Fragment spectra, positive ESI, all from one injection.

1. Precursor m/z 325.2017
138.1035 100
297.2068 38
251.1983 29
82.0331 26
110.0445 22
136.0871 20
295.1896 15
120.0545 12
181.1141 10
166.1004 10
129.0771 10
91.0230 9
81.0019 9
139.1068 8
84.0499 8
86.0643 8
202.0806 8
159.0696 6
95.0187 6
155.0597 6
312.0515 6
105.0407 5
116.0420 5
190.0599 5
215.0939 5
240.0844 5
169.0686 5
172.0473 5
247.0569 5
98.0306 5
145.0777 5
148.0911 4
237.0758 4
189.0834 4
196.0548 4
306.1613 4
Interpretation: Neutral losses: CO to 297.2068, CH2O to 295.1896. Formula: undetermined. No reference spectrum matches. Retention 254 s.

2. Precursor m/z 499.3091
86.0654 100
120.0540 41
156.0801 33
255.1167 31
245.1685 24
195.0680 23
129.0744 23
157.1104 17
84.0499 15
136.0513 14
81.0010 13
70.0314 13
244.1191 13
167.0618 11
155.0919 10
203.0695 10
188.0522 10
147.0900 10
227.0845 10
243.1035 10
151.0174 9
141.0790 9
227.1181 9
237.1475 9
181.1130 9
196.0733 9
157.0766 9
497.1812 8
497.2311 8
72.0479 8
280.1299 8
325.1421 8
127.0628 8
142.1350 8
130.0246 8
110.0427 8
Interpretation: Low-mass fragments fit 156.0801 C11H10N+, 155.0919 C6H11N4O+. Formula: undetermined. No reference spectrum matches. Retention 244 s.

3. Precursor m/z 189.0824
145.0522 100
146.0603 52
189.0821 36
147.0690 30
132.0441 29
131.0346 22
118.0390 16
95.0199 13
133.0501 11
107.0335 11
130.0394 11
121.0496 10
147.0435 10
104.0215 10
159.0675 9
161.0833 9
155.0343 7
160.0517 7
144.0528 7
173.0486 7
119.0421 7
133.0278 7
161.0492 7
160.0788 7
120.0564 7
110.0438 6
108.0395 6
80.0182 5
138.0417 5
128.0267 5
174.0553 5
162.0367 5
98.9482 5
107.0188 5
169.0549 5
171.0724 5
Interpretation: Low-mass fragments fit 107.0335 C3H7O4+. Formula: undetermined. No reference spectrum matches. Retention 220 s.

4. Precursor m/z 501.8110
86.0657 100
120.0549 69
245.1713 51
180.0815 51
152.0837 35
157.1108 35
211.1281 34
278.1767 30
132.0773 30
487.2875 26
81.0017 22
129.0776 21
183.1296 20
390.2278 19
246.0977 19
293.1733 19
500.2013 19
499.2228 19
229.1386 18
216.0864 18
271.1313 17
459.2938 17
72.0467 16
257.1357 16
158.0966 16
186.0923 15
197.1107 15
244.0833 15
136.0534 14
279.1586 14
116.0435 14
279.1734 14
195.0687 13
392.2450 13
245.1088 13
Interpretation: Low-mass fragments fit 158.0966 C11H12N+. Formula: undetermined. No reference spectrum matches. Retention 229 s.

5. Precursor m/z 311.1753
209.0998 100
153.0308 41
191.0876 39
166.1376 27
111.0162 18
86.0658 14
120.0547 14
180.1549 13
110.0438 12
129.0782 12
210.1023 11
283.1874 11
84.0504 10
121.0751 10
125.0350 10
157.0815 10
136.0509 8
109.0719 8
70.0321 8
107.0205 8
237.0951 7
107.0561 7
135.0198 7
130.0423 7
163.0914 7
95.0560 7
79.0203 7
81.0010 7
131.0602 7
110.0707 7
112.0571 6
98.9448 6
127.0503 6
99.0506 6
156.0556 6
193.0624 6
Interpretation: Low-mass fragments fit 131.0602 C8H7N2+, 127.0503 C5H7N2O2+, 110.0707 C5H8N3+. Formula: undetermined. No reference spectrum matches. Retention 259 s.

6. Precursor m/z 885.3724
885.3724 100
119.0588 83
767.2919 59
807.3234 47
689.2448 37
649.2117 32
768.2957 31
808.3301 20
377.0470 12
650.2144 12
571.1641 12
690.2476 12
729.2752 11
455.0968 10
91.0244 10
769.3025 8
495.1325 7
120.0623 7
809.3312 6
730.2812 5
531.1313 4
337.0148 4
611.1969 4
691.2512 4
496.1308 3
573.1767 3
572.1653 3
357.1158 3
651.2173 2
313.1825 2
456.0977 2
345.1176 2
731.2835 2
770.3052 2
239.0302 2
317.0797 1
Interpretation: Tentative composition C42H61O20+. Another ion of the same compound would help confirm this. Retention 396 s.

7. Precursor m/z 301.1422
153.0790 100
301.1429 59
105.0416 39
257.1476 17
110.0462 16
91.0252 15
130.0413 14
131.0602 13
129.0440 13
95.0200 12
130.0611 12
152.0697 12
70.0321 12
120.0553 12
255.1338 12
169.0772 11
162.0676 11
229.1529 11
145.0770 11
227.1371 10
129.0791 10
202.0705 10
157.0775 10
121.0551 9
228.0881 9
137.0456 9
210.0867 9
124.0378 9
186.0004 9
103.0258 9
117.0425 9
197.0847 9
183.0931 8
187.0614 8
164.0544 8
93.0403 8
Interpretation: Tentative composition C16H22NaO4+. The call may need more than this one scan. Much of the strong signal is not assigned to this ion. Retention 236 s.

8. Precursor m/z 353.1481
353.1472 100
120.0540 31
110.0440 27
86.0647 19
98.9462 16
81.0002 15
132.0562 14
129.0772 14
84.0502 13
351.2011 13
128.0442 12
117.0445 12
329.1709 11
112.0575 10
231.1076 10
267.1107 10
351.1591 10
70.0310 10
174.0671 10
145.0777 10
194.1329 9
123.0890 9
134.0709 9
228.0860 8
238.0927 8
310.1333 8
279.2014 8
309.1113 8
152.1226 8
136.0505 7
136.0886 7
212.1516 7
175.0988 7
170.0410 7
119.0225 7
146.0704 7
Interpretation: Low-mass fragments fit 134.0709 C7H8N3+, 117.0445 C7H5N2+. Formula: undetermined. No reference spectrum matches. Retention 250 s.

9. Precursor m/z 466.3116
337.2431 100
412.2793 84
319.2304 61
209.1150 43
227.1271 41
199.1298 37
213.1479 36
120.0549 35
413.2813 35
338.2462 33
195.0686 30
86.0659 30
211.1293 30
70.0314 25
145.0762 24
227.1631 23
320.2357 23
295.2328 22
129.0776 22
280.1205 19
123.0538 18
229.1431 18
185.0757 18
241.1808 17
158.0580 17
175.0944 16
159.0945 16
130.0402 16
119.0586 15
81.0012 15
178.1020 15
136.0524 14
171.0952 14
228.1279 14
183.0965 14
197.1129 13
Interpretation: Neutral losses: 3 H2O to 412.2793. Low-mass fragments fit 145.0762 C9H9N2+. Formula: undetermined. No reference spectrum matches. Retention 231 s.

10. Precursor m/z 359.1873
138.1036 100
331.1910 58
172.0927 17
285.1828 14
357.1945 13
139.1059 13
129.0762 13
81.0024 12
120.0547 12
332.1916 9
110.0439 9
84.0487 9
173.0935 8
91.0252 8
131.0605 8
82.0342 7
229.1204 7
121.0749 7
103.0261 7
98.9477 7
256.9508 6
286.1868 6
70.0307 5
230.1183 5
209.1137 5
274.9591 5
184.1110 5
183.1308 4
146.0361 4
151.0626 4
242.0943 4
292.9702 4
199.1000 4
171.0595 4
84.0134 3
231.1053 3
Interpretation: Neutral losses: CO to 331.1910. Low-mass fragments fit 131.0605 C8H7N2+. Formula: undetermined. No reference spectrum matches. Retention 259 s.

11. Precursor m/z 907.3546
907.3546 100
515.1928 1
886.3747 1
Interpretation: Tentative composition C42H60NaO20+. A better scan would help confirm this. Confidence 0.70. Retention 397 s.

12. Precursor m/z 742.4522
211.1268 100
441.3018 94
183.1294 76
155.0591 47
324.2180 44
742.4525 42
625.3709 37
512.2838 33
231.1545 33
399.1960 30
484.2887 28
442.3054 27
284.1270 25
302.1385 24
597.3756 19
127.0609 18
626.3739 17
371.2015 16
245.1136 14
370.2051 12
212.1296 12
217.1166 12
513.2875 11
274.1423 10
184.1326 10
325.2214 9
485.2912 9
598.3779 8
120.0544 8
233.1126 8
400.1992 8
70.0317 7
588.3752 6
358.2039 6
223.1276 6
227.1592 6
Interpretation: Tentative composition C38H60N7O8+. The call may need more than this one scan. Confidence 0.54. Retention 209 s.
Possible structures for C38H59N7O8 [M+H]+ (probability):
  0.11 CCC(C)C(NC(=O)C(NC(=O)C1CCCN1C(=O)C(Cc1ccccc1)NC(=O)C1CCCN1C(=O)CN)C(C)CC)C(=O)NC(C(=O)O)C(C)C
  0.06 CCC(C)C(NC(=O)C1CCCN1C(=O)C(Cc1ccccc1)NC(=O)C1CCCN1C(=O)CN)C(=O)NC(CC(C)C)C(=O)NC(C(=O)O)C(C)C
  0.83 not listed
Assigned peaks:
  m/z 127.0609 C4H7N4O+
  m/z 233.1126 C9H17N2O5+
  m/z 370.2051 C11H28N7O7+
  m/z 371.2015 C26H27O2+
  m/z 399.1960 C27H27O3+
  m/z 512.2838 C22H38N7O7+
  m/z 588.3752 C31H50N5O6+ (C7H10N2O2 lost)
  m/z 742.4525 C38H60N7O8+ precursor

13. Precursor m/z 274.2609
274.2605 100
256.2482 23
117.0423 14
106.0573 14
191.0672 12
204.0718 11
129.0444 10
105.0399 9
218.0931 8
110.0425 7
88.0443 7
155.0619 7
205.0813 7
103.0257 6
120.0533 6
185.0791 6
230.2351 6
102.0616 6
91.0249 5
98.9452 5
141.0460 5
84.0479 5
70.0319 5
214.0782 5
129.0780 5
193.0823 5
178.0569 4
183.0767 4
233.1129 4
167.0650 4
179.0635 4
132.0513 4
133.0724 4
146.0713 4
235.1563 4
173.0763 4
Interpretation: Formula: undetermined. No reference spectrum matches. Retention 254 s.

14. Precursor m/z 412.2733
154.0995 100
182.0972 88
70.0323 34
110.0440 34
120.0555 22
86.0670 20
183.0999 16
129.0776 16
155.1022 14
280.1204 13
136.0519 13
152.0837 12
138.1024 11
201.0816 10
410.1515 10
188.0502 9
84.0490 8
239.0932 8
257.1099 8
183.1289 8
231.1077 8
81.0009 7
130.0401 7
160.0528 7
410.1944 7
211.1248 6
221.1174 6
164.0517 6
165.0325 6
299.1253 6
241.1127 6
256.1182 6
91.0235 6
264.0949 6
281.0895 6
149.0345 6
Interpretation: Low-mass fragments fit 138.1024 C7H12N3+. Formula: undetermined. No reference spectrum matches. Retention 226 s.

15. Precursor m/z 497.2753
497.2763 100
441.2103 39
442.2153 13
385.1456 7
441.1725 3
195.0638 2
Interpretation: Neutral losses: C4H8 to 441.2103. Ranked ion formulas (unconfirmed): C24H42NaO9+ (score 0.08, explains 90%). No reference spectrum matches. Retention 339 s.

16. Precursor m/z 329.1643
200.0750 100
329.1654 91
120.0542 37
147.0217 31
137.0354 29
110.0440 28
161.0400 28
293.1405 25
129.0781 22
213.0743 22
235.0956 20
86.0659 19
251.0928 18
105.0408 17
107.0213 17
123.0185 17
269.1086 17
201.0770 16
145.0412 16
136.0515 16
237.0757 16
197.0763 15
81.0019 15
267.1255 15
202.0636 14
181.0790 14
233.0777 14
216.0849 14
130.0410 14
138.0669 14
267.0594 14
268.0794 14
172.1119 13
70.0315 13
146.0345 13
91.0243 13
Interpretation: Low-mass fragments fit 123.0185 C5H3N2O2+. Formula: undetermined. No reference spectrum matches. Retention 198 s.

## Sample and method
Organism: Paenibacillus
Instrument: impact HD
Study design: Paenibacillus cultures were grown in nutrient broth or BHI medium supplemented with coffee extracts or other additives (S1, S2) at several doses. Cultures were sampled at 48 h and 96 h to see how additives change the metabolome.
Material: bacterial culture extract
Time: 48 h
Medium: Nutrient Broth
Treatment: coffee extract
Project: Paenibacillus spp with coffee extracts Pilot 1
Tags: Paenibacillus, Coffee
Repository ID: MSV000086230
